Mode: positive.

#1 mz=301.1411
57.0707 (45, C4H9+), 71.0862 (52, C5H11+), 133.0861 (48, C6H13O3+), 135.1168 (48, C10H15+), 149.1326 (46, C11H17+), 245.0784 (56, C9H13N2O6+ loss of C4H8), 247.2419 (114), 261.1093 (48, C10H17N2O6+ loss of C3H4), 265.2527 (111), 301.1411 (999, C13H21N2O6+ (precursor))
Annotation?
Best ion formula, uncertain: C13H21N2O6+. The call may need more than this one scan. Confidence 0.72. RT 3643 s.

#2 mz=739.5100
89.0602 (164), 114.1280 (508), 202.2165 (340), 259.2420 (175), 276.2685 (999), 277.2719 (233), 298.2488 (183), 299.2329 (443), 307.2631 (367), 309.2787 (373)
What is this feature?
Small ions: 114.1280 C7H16N+, 89.0602 C4H9O2+. Possible markers: 89.0602 (polyethylene glycol unit). Formula: undetermined. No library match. RT 3509 s.

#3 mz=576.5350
56.0503 (60, C3H6N+), 60.0452 (54, C2H6NO+), 95.0860 (53, C7H11+), 96.0812 (56, C6H10N+), 109.1015 (54, C8H13+), 259.2419 (166, C19H31+), 276.2684 (999, C19H34N+), 294.2791 (100, C19H36NO+), 299.1100 (125), 300.2895 (217, C18H38NO2+)
Best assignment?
Likely formula C37H69NO3 ([M+H]+, ion C37H70NO3+). Confidence 0.82. RT 3385 s.

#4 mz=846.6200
89.0603 (166, C4H9O2+), 133.0861 (143, C6H13O3+), 177.1122 (34), 283.2631 (999, C18H35O2+), 284.2668 (38), 547.4722 (47), 549.4879 (103), 573.4875 (62), 575.5034 (80), 601.5189 (41)
What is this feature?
[M+NH4]+ of C42H84O15; probably CCCCCCCCCCCCCCCC(=O)OCCOCCOCCOCCOCCOCCOCCOCCOCCOCCOCCOCCOCCO or a near isomer. Confidence 0.72. RT 3480 s.
Structure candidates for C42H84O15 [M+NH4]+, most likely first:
- CCCCCCCCCCCCCCCC(=O)OCCOCCOCCOCCOCCOCCOCCOCCOCCOCCOCCOCCOCCO 0.72
- none of these 0.28

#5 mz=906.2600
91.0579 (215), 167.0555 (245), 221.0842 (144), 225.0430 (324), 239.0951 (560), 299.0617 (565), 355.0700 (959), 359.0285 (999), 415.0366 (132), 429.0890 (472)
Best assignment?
Reads as siloxane background ion. Confidence 0.95. RT 3655 s.

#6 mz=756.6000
184.0735 (60), 259.2421 (168, C19H31+), 276.2686 (999, C19H34N+), 283.2632 (63, C18H35O2+), 294.2795 (73, C19H36NO+), 297.2789 (111, C19H37O2+), 300.2898 (181, C18H38NO2+), 311.2946 (89, C20H39O2+), 396.3470 (75, C24H46NO3+), 558.5242 (166, C37H68NO2+)
Which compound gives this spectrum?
Likely formula C43H81NO9 ([M+H]+, ion C43H82NO9+). Likely class: Sphingolipids. Confidence 0.96. RT 3645 s.

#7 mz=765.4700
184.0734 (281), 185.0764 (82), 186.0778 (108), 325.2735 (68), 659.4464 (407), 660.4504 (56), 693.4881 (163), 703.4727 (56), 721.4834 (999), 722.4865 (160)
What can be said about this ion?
Losses from the precursor: CO2 to 721.4834. Formula: undetermined. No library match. RT 3418 s.

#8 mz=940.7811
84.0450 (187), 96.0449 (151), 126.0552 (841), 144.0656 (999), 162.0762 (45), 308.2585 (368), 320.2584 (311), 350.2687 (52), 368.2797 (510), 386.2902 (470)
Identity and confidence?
Small ions: 144.0656 C6H10NO3+, 96.0449 C5H6NO+, 84.0450 C4H6NO+. Possible markers: 84.0450 (glutamate or glutamine fragment). Formula: undetermined. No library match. RT 3419 s.

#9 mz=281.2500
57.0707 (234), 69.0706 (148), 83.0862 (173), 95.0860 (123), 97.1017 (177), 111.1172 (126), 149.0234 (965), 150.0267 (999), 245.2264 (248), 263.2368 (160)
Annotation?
Small ions: 97.1017 C7H13+, 95.0860 C7H11+, 83.0862 C6H11+, 69.0706 C5H9+, 57.0707 C4H9+. Formula: undetermined. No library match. RT 3466 s.

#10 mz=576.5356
60.0452 (59, C2H6NO+), 69.0707 (60, C5H9+), 81.0705 (101, C6H9+), 95.0860 (89, C7H11+), 259.2419 (195, C19H31+), 276.2685 (999, C19H34N+), 294.2794 (98, C19H36NO+), 299.1099 (221), 300.2898 (205, C18H38NO2+), 309.2781 (58, C20H37O2+)
Annotation?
Likely formula C37H69NO3 ([M+H]+, ion C37H70NO3+). Confidence 0.81. RT 3471 s.

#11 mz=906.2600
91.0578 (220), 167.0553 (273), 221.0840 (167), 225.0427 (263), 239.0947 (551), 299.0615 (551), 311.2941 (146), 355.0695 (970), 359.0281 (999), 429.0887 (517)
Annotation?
Reads as siloxane background ion. Confidence 0.95. RT 3512 s.

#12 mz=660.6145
153.0034 (112), 171.0139 (645), 313.2733 (86, C19H37O3+), 391.3057 (999, C21H43O6+), 407.3008 (257), 467.3729 (121), 508.4079 (159), 625.5745 (87), 643.5872 (747, C39H79O6+ loss of NH3), 644.5903 (139)
What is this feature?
Best ion formula, uncertain: C39H82NO6+. Confidence 0.53. RT 3615 s.

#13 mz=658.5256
59.0500 (109, C3H7O+), 81.0705 (180, C6H9+), 95.0860 (127, C7H11+), 147.1168 (124, C11H15+), 195.1381 (100, C12H19O2+), 239.1640 (124, C14H23O3+), 313.2737 (780, C19H37O3+), 467.3733 (271, C28H51O5+), 477.3949 (110), 507.4047 (999)
What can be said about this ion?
Likely formula C37H68O8 ([M+NH4]+, ion C37H72NO8+). Confidence 0.95. RT 3607 s.

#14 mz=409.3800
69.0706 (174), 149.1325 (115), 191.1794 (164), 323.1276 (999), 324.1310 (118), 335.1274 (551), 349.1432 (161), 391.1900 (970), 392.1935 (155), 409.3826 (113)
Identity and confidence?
Small ions: 149.1325 C11H17+, 69.0706 C5H9+. Formula: undetermined. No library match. RT 3570 s.

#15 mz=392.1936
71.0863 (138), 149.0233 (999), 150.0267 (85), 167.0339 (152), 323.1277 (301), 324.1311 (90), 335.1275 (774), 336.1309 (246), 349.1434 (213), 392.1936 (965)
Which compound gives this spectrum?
Small ions: 71.0863 C5H11+. Formula: undetermined. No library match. RT 3571 s.

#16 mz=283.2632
57.0707 (481, C4H9+), 71.0863 (613, C5H11+), 83.0862 (633, C6H11+), 85.1018 (557, C6H13+), 97.1017 (564, C7H13+), 135.1169 (661, C10H15+), 149.1326 (548, C11H17+), 163.1481 (479), 242.2478 (999), 247.2421 (756, C18H31+ loss of 2 H2O)
Identity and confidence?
The ion is C18H35O2+. Confidence 1.00. RT 3649 s.

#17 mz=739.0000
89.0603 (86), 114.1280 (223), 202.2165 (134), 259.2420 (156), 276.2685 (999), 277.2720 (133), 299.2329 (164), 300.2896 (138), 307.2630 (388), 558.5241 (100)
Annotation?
Small ions: 114.1280 C7H16N+, 89.0603 C4H9O2+. Formula: undetermined. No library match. RT 3506 s.

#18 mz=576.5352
60.0452 (59, C2H6NO+), 81.0705 (74, C6H9+), 95.0861 (69, C7H11+), 96.0814 (60, C6H10N+), 259.2420 (172, C19H31+), 276.2686 (999, C19H34N+), 294.2790 (106, C19H36NO+), 299.1100 (66), 300.2896 (200, C18H38NO2+), 309.2789 (81, C20H37O2+)
What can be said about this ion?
Likely formula C37H69NO3 ([M+H]+, ion C37H70NO3+). Confidence 0.82. RT 3450 s.

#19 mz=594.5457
56.0503 (60, C3H6N+), 89.0603 (46), 247.2423 (57, C18H31+), 259.2419 (154, C19H31+), 276.2686 (999, C19H34N+), 277.2719 (49), 294.2796 (89, C19H36NO+), 300.2896 (189, C18H38NO2+), 396.3475 (66, C24H46NO3+), 558.5232 (56, C37H68NO2+ loss of 2 H2O)
What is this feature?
Likely the lipid Cer 37:2;O3 (C37H71NO4, [M+H]+). Confidence 0.88. RT 3387 s.

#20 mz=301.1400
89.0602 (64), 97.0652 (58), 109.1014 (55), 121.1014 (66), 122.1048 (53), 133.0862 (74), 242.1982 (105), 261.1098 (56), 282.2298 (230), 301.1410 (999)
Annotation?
Small ions: 121.1014 C9H13+, 109.1014 C8H13+, 97.0652 C6H9O+, 89.0602 C4H9O2+. Possible markers: 89.0602 (polyethylene glycol unit). Formula: undetermined. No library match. RT 3538 s.

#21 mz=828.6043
89.0602 (305, C4H9O2+), 133.0860 (262, C6H13O3+), 159.0652 (102, C7H11O4+), 177.1121 (70, C8H17O4+), 184.0734 (73), 283.2629 (759, C18H35O2+), 284.2665 (42), 309.2785 (999, C20H37O2+), 310.2820 (61), 335.2943 (41, C22H39O2+)
Best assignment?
[M+NH4]+ of C42H82O14; a weak lead is CCCCCCCCC=CCCCCCCCC(=O)OCCOCCOCCOCCOCCOCCOCCOCCOCCOCCOCCOCCO or something close to it. Confidence 0.63. RT 3507 s.
Structure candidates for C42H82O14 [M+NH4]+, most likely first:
- CCCCCCCCC=CCCCCCCCC(=O)OCCOCCOCCOCCOCCOCCOCCOCCOCCOCCOCCOCCO 0.63
- none of these 0.37

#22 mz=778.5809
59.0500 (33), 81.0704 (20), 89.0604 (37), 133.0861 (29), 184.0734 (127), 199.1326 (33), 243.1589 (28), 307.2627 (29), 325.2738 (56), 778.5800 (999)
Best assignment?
Small ions: 89.0604 C4H9O2+, 81.0704 C6H9+, 59.0500 C3H7O+. Possible markers: 89.0604 (polyethylene glycol unit). Formula: undetermined. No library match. RT 3504 s.

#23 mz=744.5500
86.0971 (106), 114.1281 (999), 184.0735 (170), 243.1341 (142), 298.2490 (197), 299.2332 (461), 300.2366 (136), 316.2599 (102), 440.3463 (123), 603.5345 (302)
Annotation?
Best ion formula, uncertain: C41H77NO8P+. What was isolated is the M+2 isotope of that ion. Confidence 0.52. RT 3458 s.

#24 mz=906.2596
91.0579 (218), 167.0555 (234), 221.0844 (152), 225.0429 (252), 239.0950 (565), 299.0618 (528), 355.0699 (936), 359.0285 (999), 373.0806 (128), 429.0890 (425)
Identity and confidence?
Reads as siloxane background ion. Confidence 0.95. RT 3588 s.

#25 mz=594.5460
56.0504 (54, C3H6N+), 96.0813 (77, C6H10N+), 259.2422 (184, C19H31+), 276.2686 (999, C19H34N+), 277.2724 (58), 294.2791 (82, C19H36NO+), 295.2634 (185, C19H35O2+), 300.2896 (199, C18H38NO2+), 396.3473 (74, C24H46NO3+), 558.5240 (58, C37H68NO2+ loss of 2 H2O)
Identity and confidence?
Likely the lipid Cer 37:2;O3 (C37H71NO4, [M+H]+). Confidence 0.88. RT 3433 s.

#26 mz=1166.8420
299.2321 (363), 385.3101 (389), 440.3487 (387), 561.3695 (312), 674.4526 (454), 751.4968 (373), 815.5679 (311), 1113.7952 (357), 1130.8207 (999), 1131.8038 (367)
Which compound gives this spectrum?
Losses from the precursor: H2O + NH3 to 1131.8038, 2 H2O to 1130.8207. Formula: undetermined. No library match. RT 3424 s.

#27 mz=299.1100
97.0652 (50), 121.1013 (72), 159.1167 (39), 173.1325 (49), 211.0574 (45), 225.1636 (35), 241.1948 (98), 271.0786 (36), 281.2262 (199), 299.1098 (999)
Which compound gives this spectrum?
The ion is C12H20NaO7+. RT 3537 s.

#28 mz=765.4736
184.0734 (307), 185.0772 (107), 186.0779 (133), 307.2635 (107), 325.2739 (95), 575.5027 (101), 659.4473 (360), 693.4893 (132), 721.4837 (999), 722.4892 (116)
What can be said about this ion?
Losses from the precursor: CO2 to 721.4837. Formula: undetermined. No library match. RT 3441 s.

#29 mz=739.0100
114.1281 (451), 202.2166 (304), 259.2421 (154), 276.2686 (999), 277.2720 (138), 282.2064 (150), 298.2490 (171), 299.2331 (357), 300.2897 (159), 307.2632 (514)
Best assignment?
Small ions: 114.1281 C7H16N+. Formula: undetermined. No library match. RT 3522 s.

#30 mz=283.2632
71.0863 (201, C5H11+), 83.0861 (188, C6H11+), 85.1018 (166, C6H13+), 95.0860 (197, C7H11+), 97.1017 (184, C7H13+), 135.1169 (204, C10H15+), 149.1326 (195, C11H17+), 242.2477 (464), 247.2420 (319, C18H31+ loss of 2 H2O), 283.2630 (999, C18H35O2+ (precursor))
Best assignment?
The ion is C18H35O2+. Confidence 1.00. RT 3596 s.

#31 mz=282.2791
69.0707 (707, C5H9+), 81.0706 (430, C6H9+), 83.0862 (999, C6H11+), 95.0861 (519, C7H11+), 97.1017 (994, C7H13+), 111.1172 (665, C8H15+), 135.1170 (395, C10H15+), 245.2266 (768), 263.2369 (432), 282.2792 (948, C18H36NO+ (precursor))
What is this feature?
Likely formula C18H35NO ([M+H]+, ion C18H36NO+). Confidence 0.86. RT 3433 s.

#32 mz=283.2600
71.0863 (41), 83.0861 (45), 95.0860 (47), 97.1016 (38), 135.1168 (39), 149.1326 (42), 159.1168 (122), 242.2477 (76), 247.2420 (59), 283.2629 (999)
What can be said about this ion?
Small ions: 83.0861 C6H11+, 71.0863 C5H11+. Formula: undetermined. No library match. RT 3563 s.

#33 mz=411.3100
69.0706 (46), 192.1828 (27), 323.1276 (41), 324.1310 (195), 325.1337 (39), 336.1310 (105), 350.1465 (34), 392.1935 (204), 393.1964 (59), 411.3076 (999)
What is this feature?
Small ions: 69.0706 C5H9+. Formula: undetermined. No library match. RT 3568 s.

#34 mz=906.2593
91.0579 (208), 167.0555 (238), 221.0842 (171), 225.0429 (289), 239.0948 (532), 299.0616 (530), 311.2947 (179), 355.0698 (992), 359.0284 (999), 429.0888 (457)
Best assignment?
Reads as siloxane background ion. Confidence 0.95. RT 3476 s.

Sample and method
Source: Aspergillus nidulans
Mass spectrometer: Q Exactive
Preparation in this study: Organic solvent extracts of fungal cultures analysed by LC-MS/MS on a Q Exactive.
Sample metadata: extract: organic solvent extract; strain: FGSC A4; genotype: rpdA knockdown
Title: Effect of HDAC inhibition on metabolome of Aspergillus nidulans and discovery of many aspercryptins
Keywords: HDAC inhibition, natural products, Secondary Metabolites, aspercryptin, fellutamide
